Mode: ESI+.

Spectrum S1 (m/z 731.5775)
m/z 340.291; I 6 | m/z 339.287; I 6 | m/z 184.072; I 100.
The ion is C41H81NO7P+. Class: Glycerophospholipids. The selected precursor is its M+1 isotope peak. Confidence 0.97. The spectrum may be mixed. Elutes at 747 s. Energy setting: 27.

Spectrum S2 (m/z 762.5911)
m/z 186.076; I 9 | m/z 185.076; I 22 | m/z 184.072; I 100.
Probably PC 34:1, C42H82NO8P, as [M+H]+. The selected precursor is its M+2 isotope peak. Confidence 0.87. Elutes at 753 s. Energy setting: 27.

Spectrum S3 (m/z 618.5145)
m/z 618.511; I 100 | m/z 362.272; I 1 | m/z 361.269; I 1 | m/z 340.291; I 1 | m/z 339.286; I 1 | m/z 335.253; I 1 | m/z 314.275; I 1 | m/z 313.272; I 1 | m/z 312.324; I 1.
The ion is C37H70NaO5+. The selected precursor is its M+1 isotope peak. Elutes at 749 s. Energy setting: 27.

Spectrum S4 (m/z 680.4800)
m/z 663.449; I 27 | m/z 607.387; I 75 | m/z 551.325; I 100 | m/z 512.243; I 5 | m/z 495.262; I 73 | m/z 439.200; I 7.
Likely Tris(2,4-di-tert-butylphenyl)phosphate, CC(C)(C)c1ccc(OP(=O)(Oc2ccc(C(C)(C)C)cc2C(C)(C)C)Oc2ccc(C(C)(C)C)cc2C(C)(C)C)c(C(C)(C)C)c1 or a close isomer (C42H63O4P, [M+NH4]+). Class: Organic phosphoric acids and derivatives. Confidence 0.75. Elutes at 751 s. Energy setting: 27.
Possible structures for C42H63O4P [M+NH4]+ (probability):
Tris(2,4-di-tert-butylphenyl)phosphate, CC(C)(C)c1ccc(OP(=O)(Oc2ccc(C(C)(C)C)cc2C(C)(C)C)Oc2ccc(C(C)(C)C)cc2C(C)(C)C)c(C(C)(C)C)c1: 0.35
tris(3,5-ditert-butylphenyl) phosphate, CC(C)(C)c1cc(OP(=O)(Oc2cc(C(C)(C)C)cc(C(C)(C)C)c2)Oc2cc(C(C)(C)C)cc(C(C)(C)C)c2)cc(C(C)(C)C)c1: 0.04
other: 0.61
Peaks:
439.200 C26H32O4P+
495.262 C30H40O4P+
551.325 C34H48O4P+
607.387 C38H56O4P+ (loss of C4H11N)
663.449 C42H64O4P+ (loss of NH3)

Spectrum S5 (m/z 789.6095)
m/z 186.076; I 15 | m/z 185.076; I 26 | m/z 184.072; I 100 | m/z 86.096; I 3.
Best ion formula, uncertain: C43H86N2O8P+. Elutes at 752 s. Energy setting: 27.
Peaks:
184.072 C5H15NO4P+

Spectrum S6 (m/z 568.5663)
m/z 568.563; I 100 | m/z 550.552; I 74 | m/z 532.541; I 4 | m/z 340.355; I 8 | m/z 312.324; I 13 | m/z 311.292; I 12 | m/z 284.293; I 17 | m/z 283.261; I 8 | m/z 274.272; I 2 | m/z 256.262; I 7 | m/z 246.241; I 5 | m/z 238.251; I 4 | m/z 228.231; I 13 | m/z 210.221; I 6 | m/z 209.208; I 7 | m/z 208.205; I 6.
Probably Cer 36:0;O2, C36H73NO3, as [M+H]+. Confidence 0.73. Elutes at 750 s. Energy setting: 27.
Peaks:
208.205 C14H26N+
210.221 C14H28N+
228.231 C14H30NO+
238.251 C16H32N+
246.241 C14H32NO2+
256.262 C16H34NO+
283.261 C18H35O2+
284.293 C18H38NO+
311.292 C20H39O2+
312.324 C20H42NO+
340.355 C22H46NO+
532.541 C36H70NO+ (loss of 2 H2O)
550.552 C36H72NO2+ (loss of H2O)
568.563 C36H74NO3+ (precursor)

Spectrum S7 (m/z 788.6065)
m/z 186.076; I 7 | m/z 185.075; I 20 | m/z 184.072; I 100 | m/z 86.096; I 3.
Best ion formula, uncertain: C44H85NO8P+. The selected precursor is its M+2 isotope peak. Confidence 0.84. Elutes at 751 s. Energy setting: 27.

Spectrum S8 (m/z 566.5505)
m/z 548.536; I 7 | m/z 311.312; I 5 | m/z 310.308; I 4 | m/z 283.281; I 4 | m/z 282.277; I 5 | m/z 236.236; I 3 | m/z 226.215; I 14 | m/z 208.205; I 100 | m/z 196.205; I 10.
A weak lead: Cer 36:1;O2, C36H71NO3, [M+H]+. Confidence 0.63. Elutes at 750 s. Energy setting: 27.
Peaks:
196.205 C13H26N+
208.205 C14H26N+
226.215 C14H28NO+
282.277 C18H36NO+
548.536 C36H70NO2+ (loss of H2O)

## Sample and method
Organism: Helicoverpa armigera
Acquired on: Thermo Fusion Tribrid Orbitrap
Method: positive mode
Time: late response (48 h)
Treatment: artificial diet (control)
Material: whole larvae
Medium: artificial diet
This injection: sample source: Late
Study: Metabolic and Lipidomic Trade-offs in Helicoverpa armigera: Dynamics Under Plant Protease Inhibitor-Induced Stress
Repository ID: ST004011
